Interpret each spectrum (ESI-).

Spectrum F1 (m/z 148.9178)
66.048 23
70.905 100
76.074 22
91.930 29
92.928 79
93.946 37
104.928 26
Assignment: Likely inorganic or metal-containing ion. tR 1527 s. Collision energy 21.5.

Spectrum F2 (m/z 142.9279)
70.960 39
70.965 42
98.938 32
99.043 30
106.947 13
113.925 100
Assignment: Likely inorganic or metal-containing ion. The spectrum may be mixed. tR 1529 s. Collision energy 21.5.

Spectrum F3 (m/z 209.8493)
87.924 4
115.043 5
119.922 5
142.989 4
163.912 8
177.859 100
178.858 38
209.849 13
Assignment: Likely inorganic or metal-containing ion. A better scan would help confirm this. tR 1529 s. Collision energy 21.5.

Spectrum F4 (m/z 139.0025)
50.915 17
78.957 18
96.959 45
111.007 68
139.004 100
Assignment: Ion C6H3O4-, likely [M-H]- of C6H4O4; structure open. tR 1530 s. Collision energy 21.5.

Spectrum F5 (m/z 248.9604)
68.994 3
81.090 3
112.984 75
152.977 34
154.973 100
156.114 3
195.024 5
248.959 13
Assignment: Likely inorganic or metal-containing ion. tR 1530 s. Collision energy 21.5.

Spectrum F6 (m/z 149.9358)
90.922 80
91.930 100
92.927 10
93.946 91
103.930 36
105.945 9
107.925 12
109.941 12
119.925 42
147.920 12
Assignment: Likely inorganic or metal-containing ion. tR 1532 s. Collision energy 21.5.

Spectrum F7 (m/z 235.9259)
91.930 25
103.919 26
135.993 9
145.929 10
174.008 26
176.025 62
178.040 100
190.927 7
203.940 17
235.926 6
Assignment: Likely inorganic or metal-containing ion. tR 1532 s. Collision energy 21.5.

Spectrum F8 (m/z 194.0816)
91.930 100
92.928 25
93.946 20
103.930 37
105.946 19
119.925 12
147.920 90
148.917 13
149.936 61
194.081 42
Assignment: Likely inorganic or metal-containing ion. The spectrum may be mixed. tR 1532 s. Collision energy 21.5.

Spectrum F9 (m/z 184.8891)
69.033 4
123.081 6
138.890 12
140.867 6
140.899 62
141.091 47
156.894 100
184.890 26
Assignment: Losses from the precursor: CO to 156.894, CO2 to 140.899. The spectrum may be mixed. tR 1533 s. Collision energy 21.5.

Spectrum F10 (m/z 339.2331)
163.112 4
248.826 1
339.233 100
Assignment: Likely 2,2`-Methylenebis(6-tert-butyl-p-cresol), Cc1cc(Cc2cc(C)cc(C(C)(C)C)c2O)c(O)c(C(C)(C)C)c1 (C23H32O2, [M-H]-). tR 1533 s. Collision energy 21.5.

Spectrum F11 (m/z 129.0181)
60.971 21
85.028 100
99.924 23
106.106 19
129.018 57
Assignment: Likely inorganic or metal-containing ion. A better scan would help confirm this. The spectrum may be mixed. tR 1534 s. Collision energy 21.5.

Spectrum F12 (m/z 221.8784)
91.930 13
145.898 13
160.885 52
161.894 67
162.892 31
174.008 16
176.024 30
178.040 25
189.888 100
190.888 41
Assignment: Likely inorganic or metal-containing ion. tR 1534 s. Collision energy 21.5.

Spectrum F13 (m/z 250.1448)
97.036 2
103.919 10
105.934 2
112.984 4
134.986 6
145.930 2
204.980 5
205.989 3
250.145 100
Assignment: Likely inorganic or metal-containing ion. tR 1534 s. Collision energy 21.5.

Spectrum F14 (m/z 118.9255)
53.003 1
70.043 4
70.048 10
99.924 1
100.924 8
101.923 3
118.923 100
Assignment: Likely inorganic or metal-containing ion. A better scan would help confirm this. The spectrum may be mixed. tR 1534 s. Collision energy 21.5.

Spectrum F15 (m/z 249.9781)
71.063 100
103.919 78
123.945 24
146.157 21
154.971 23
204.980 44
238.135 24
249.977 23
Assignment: Likely inorganic or metal-containing ion. The spectrum may be mixed. tR 1534 s. Collision energy 21.5.

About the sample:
Source: Solanum lycopersicum
Acquired on: Thermo Q Exactive Plus Orbitrap
Preparation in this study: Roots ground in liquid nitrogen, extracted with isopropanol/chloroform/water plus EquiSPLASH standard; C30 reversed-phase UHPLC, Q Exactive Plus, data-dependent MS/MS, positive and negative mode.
Strain: Moneymaker
Treatment: hypoxia (48 h waterlogging)
Method: C30 reversed phase, negative mode
Extract: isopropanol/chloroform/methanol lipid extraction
Material: roots
Project: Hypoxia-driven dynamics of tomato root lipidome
